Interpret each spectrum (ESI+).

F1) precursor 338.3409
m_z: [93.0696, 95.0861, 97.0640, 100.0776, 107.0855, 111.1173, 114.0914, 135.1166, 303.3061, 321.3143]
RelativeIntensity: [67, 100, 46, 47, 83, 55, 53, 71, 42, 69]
annotation: ["C7H9+", "C7H11+", "C6H9O+", "C5H10NO+", "C8H11+", "C8H15+", "C6H12NO+", "C10H15+", "C22H39+", "C22H41O+"]
-> A weak lead: FA 22:1 amide, C22H43NO, [M+H]+. Confidence 0.58. Elutes at 544 s.

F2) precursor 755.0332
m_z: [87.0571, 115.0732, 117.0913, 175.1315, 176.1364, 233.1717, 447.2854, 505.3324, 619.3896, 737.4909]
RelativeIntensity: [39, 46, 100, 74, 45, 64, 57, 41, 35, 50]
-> Low-mass fragments fit 87.0571 C3H7N2O+. Elutes at 549 s.

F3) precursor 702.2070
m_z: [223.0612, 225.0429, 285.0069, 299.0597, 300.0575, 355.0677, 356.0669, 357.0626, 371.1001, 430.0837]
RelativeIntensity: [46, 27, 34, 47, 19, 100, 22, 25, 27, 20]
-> Likely siloxane background ion. Confidence 0.95. Elutes at 549 s.

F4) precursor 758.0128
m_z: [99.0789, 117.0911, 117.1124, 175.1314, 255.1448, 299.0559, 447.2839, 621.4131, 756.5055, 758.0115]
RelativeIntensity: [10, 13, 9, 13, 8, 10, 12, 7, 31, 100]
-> Low-mass fragments fit 117.1124 C4H13N4+. Elutes at 549 s.

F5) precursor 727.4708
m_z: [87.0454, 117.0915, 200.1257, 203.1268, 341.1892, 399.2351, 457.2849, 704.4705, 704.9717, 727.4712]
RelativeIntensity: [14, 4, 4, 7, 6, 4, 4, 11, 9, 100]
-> Low-mass fragments fit 87.0454 C4H7O2+. Elutes at 552 s.

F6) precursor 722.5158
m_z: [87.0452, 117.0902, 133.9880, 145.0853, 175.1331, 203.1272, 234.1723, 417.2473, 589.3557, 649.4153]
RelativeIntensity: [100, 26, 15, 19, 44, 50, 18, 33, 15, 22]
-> Low-mass fragments fit 87.0452 C4H7O2+. Elutes at 553 s.

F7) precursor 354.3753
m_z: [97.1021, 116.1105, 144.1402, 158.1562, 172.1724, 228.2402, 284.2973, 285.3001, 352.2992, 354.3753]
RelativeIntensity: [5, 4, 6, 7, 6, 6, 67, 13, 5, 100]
annotation: ["C7H13+", null, "C8H18NO+", "C9H20NO+", null, null, "C18H38NO+", null, null, "C23H48NO+ precursor"]
-> Likely amylamine-C18:0, CCCCCCCCCCCCCCCCCC(=O)NCCCCC or a close isomer (C23H47NO, [M+H]+). Confidence 0.75. Elutes at 557 s.
Ranked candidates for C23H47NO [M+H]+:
amylamine-C18:0, CCCCCCCCCCCCCCCCCC(=O)NCCCCC: 0.14
N-(3-methylbutyl)octadecanamide, CCCCCCCCCCCCCCCCCC(=O)NCCC(C)C: 0.11
N-undecyldodecanamide, CCCCCCCCCCCNC(=O)CCCCCCCCCCC: 0.03
not listed: 0.72

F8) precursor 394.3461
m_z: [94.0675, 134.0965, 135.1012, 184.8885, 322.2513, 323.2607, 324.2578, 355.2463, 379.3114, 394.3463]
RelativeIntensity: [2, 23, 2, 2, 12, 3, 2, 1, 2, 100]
annotation: [null, "C9H12N+", null, null, "C23H32N+", null, null, null, null, "C28H44N+ precursor"]
-> [M+H]+ of C28H43N; best candidate, uncertain: DODPA, CC(C)(C)CC(C)(C)c1ccc(Nc2ccc(C(C)(C)CC(C)(C)C)cc2)cc1. This scan alone may not settle the call. Confidence 0.56. Elutes at 566 s.
Ranked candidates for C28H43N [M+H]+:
DODPA, CC(C)(C)CC(C)(C)c1ccc(Nc2ccc(C(C)(C)CC(C)(C)C)cc2)cc1: 0.56
CCC(C)CC(C)(C)c1ccc(Nc2ccc(C(C)(C)CC(C)(C)C)cc2)cc1: 0.05
not listed: 0.39

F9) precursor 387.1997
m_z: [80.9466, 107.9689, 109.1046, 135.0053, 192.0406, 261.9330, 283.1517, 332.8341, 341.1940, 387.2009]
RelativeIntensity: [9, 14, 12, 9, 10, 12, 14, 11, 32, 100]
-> Neutral losses: CH2O2 to 341.1940. Elutes at 584 s.

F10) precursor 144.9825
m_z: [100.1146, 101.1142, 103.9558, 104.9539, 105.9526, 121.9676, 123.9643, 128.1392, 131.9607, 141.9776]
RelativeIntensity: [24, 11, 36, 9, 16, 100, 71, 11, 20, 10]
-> Likely inorganic or metal-containing ion. Confidence 0.80. Elutes at 600 s.

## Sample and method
Organism: Staphylococcus aureus
MS platform: maxis
Study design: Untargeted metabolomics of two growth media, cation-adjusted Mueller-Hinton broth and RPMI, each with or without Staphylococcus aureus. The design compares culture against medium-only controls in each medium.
Preparation in this study: Untargeted reversed-phase C18 HRLC-MS/MS on a Bruker maxis instrument.
Medium: RPMI
Data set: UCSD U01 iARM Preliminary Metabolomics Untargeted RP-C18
